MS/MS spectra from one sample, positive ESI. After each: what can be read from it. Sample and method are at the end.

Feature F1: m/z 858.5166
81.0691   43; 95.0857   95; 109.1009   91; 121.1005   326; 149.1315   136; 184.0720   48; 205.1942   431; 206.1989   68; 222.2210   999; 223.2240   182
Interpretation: By mass alone: 109.1009 C8H13+, 95.0857 C7H11+. No confident formula. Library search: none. Retention time: 15.1 min.

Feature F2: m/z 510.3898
71.0849   42 (C5H11+); 75.0432   66 (C3H7O2+); 84.0805   41 (C5H10N+); 85.1011   43 (C6H13+); 98.9836   275 (H4O4P+); 124.0156   42 (C2H7NO3P+); 142.0257   76 (C2H9NO4P+); 155.0098   110 (C3H8O5P+); 173.0205   36 (C3H10O6P+); 336.3620   528 (C23H46N+); 337.3656   147; 354.3736   107 (C23H48NO+); 369.3736   50 (C24H49O2+); 449.3396   40 (C24H50O5P+ loss of C2H7NO); 467.3493   466 (C24H52O6P+ loss of C2H5N); 468.3531   149; 490.3644   45; 492.3811   233 (C26H55NO5P+ loss of H2O); 493.3854   64; 508.3758   745; 510.3912   999 (precursor)
Interpretation: Ion formula C26H57NO6P+; adduct and structure open. Class: Glycerophospholipids. Retention time: 14.4 min.

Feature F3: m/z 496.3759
86.0964   110 (C5H12N+); 104.1069   769 (C5H14NO+); 124.9995   211 (C2H6O4P+); 166.0625   50 (C5H13NO3P+); 184.0733   353 (C5H15NO4P+); 496.3758   999 (precursor)
Interpretation: Likely the lipid LPC O-17:0 (C25H54NO6P, [M+H]+). Retention time: 11.4 min.

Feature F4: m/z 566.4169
86.0958   52 (C5H12N+); 124.9996   48 (C2H6O4P+); 129.9428   118; 131.9378   52; 149.1317   67; 156.9538   264 (CH2O7P+); 158.9490   94; 184.0727   999 (C5H15NO4P+); 185.0765   48; 205.1946   140 (C15H25+); 305.1196   45; 361.1435   40; 566.4177   284 (precursor)
Interpretation: Ion C29H61NO7P+, likely [M+H]+ of C29H60NO7P; structure open. Class: Glycerophospholipids. Retention time: 13.7 min.

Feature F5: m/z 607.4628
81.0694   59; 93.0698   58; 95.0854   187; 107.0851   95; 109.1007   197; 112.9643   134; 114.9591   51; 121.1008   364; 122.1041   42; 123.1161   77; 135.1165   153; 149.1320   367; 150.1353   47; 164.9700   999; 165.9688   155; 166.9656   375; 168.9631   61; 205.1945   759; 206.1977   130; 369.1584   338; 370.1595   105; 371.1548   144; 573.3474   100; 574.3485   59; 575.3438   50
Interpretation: By mass alone: 135.1165 C10H15+, 107.0851 C8H11+, 95.0854 C7H11+, 93.0698 C7H9+. No confident formula. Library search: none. Retention time: 13.6 min.

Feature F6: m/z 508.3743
84.0804   42 (C5H10N+); 98.9841   119 (H4O4P+); 142.0256   57 (C2H9NO4P+); 155.0092   108 (C3H8O5P+); 336.3619   631 (C23H46N+); 337.3659   170; 354.3729   140 (C23H48NO+); 467.3499   186 (C24H52O6P+ loss of C2H3N); 468.3537   49; 490.3645   47 (C26H53NO5P+ loss of H2O); 492.3804   110; 508.3760   999 (precursor)
Interpretation: A weak lead: LPE O-21:1, C26H54NO6P, [M+H]+. Retention time: 14.5 min.

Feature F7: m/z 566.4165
124.9994   60 (C2H6O4P+); 129.9427   150; 131.9381   44; 149.1320   62; 156.9535   279 (CH2O7P+); 158.9497   111; 184.0729   999 (C5H15NO4P+); 185.0765   62; 205.1942   173 (C15H25+); 305.1199   44; 361.1419   61; 566.4190   308 (precursor)
Interpretation: Ion C29H61NO7P+, likely [M+H]+ of C29H60NO7P; structure open. Class: Glycerophospholipids. Retention time: 13.7 min.

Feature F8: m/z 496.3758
86.0966   127 (C5H12N+); 104.1068   889 (C5H14NO+); 124.9993   203 (C2H6O4P+); 166.0626   78 (C5H13NO3P+); 184.0732   364 (C5H15NO4P+); 496.3767   999 (precursor)
Interpretation: Likely the lipid LPC O-17:0 (C25H54NO6P, [M+H]+). Retention time: 11.4 min.

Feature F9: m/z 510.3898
71.0851   41 (C5H11+); 75.0433   70 (C3H7O2+); 85.1005   59 (C6H13+); 98.9835   284 (H4O4P+); 124.0149   51 (C2H7NO3P+); 142.0254   77 (C2H9NO4P+); 155.0101   96 (C3H8O5P+); 336.3615   650 (C23H46N+); 337.3651   153; 354.3713   145 (C23H48NO+); 355.3753   36; 369.3714   65 (C24H49O2+); 467.3487   500 (C24H52O6P+ loss of C2H5N); 468.3520   130; 490.3659   56; 492.3800   211 (C26H55NO5P+ loss of H2O); 493.3823   72; 508.3749   899; 510.3901   999 (precursor)
Interpretation: Ion formula C26H57NO6P+; adduct and structure open. Class: Glycerophospholipids. Retention time: 14.4 min.

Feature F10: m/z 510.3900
71.0856   23 (C5H11+); 75.0435   49 (C3H7O2+); 98.9840   166 (H4O4P+); 124.0152   31 (C2H7NO3P+); 142.0257   53 (C2H9NO4P+); 155.0097   40 (C3H8O5P+); 173.0211   40 (C3H10O6P+); 369.3728   58 (C24H49O2+); 449.3395   27 (C24H50O5P+ loss of C2H7NO); 467.3496   531 (C24H52O6P+ loss of C2H5N); 468.3544   122; 469.3565   25; 492.3822   204 (C26H55NO5P+ loss of H2O); 493.3846   56; 510.3919   999 (precursor)
Interpretation: A weak lead: LPE O-21:0, C26H56NO6P, [M+H]+. Retention time: 14.1 min.

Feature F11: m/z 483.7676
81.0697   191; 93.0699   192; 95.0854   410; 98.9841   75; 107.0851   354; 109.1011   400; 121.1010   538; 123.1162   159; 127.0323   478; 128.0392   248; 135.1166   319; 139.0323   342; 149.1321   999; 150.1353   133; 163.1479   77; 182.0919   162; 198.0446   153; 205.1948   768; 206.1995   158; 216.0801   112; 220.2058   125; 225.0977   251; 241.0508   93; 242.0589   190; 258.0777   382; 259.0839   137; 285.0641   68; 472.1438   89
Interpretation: By mass alone: 163.1479 C12H19+, 135.1166 C10H15+, 109.1011 C8H13+, 107.0851 C8H11+, 95.0854 C7H11+, 93.0699 C7H9+, 81.0697 C6H9+. No confident formula. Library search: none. Retention time: 12.2 min.

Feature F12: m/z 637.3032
83.0488   38 (C5H7O+); 147.1164   161 (C11H15+); 239.0465   82; 337.0237   519; 338.0280   84; 393.0863   378 (C15H23O8P2+); 394.0895   68; 469.1184   67 (C21H27O8P2+); 525.1807   185 (C25H35O8P2+); 526.1841   66; 581.2443   285 (C29H43O8P2+ loss of C4H8); 582.2477   62; 637.3057   999 (precursor)
Interpretation: Best ion formula, uncertain: C33H51O8P2+. Retention time: 15.0 min.
Possible structures for C33H50O8P2 [M+H]+ (probability): CC(C)(C)c1ccc(OP2(=O)OCC3(CO2)COP(=O)(Oc2ccc(C(C)(C)C)cc2C(C)(C)C)OC3)c(C(C)(C)C)c1 0.47 | something else 0.53

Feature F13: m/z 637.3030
147.1165   139 (C11H15+); 239.0472   84; 337.0232   516; 338.0268   58; 393.0867   425 (C15H23O8P2+); 394.0895   82; 469.1171   93 (C21H27O8P2+); 525.1803   209 (C25H35O8P2+); 526.1849   45; 581.2426   298 (C29H43O8P2+ loss of C4H8); 582.2477   102; 637.3053   999 (precursor)
Interpretation: Best ion formula, uncertain: C33H51O8P2+. Retention time: 15.0 min.
Possible structures for C33H50O8P2 [M+H]+ (probability): CC(C)(C)c1ccc(OP2(=O)OCC3(CO2)COP(=O)(Oc2ccc(C(C)(C)C)cc2C(C)(C)C)OC3)c(C(C)(C)C)c1 0.47 | something else 0.53

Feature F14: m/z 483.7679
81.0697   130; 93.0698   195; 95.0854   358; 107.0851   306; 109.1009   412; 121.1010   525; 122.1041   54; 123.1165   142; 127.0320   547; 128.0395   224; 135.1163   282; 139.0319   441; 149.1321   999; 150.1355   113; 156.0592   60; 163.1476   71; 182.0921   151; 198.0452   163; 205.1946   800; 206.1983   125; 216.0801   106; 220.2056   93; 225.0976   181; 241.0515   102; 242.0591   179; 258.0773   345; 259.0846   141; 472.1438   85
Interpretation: By mass alone: 163.1476 C12H19+, 135.1163 C10H15+, 123.1165 C9H15+, 109.1009 C8H13+, 107.0851 C8H11+, 95.0854 C7H11+, 93.0698 C7H9+, 81.0697 C6H9+. No confident formula. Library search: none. Retention time: 12.2 min.

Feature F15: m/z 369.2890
105.0695   716 (C8H9+); 106.0730   65; 121.1001   101; 122.0957   165 (C8H12N+); 165.1017   999 (C9H13N2O+); 166.1055   83; 369.2889   133 (precursor)
Interpretation: Ion C24H37N2O+, likely [M+H]+ of C24H36N2O; structure open. Retention time: 13.3 min.
Possible structures for C24H36N2O [M+H]+ (probability): CC(C)C1CC2C3(C)CC1CC(C3)C2(C)NC(=O)NCCc1ccccc1 0.18 | CC(C)C1=CC2(CCC(C)(NC(=O)NCCc3ccccc3)C2)C(C)CC1 0.10 | CC(C)=CCCC(C)=CCCC(C)=CCNC(=O)NCCc1ccccc1 (in silico) 0.05 | something else 0.67

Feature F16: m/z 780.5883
168.0771   162 (C5H15NO3P+); 182.9730   55; 184.0729   999 (C5H15NO4P+); 185.0758   87; 197.9611   76; 523.5112   80; 780.5933   144 (precursor)
Interpretation: Best ion formula, uncertain: C45H83NO7P+. Retention time: 15.7 min.

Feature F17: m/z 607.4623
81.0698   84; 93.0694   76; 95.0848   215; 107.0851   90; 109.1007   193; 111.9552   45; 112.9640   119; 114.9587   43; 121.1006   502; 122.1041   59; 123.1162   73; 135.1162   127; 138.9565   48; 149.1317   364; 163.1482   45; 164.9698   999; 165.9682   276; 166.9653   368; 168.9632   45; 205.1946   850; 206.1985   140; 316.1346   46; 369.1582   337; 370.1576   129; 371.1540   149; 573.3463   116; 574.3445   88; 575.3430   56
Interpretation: By mass alone: 109.1007 C8H13+, 81.0698 C6H9+. No confident formula. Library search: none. Retention time: 13.5 min.

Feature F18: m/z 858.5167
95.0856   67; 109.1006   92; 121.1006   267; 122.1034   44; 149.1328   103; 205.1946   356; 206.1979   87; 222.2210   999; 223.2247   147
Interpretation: By mass alone: 95.0856 C7H11+. No confident formula. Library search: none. Retention time: 15.0 min.

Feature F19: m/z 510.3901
71.0850   33 (C5H11+); 75.0440   60 (C3H7O2+); 85.1006   45 (C6H13+); 98.9835   197 (H4O4P+); 124.0155   41 (C2H7NO3P+); 142.0255   49 (C2H9NO4P+); 155.0099   48 (C3H8O5P+); 173.0202   54 (C3H10O6P+); 369.3717   58 (C24H49O2+); 449.3413   34 (C24H50O5P+ loss of C2H7NO); 467.3497   495 (C24H52O6P+ loss of C2H5N); 468.3528   125; 492.3810   215 (C26H55NO5P+ loss of H2O); 493.3840   67; 510.3918   999 (precursor)
Interpretation: A weak lead: LPE O-21:0, C26H56NO6P, [M+H]+. Retention time: 14.1 min.

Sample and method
Organism or sample type: Dictyonella (sponge)
Run details: material: frozen sponge tissue; method: C18 reversed phase, positive ESI, Bruker ImpactII Qq-TOF; setting: Solomon Islands; extract: dichloromethane-methanol (1:1)
Dataset: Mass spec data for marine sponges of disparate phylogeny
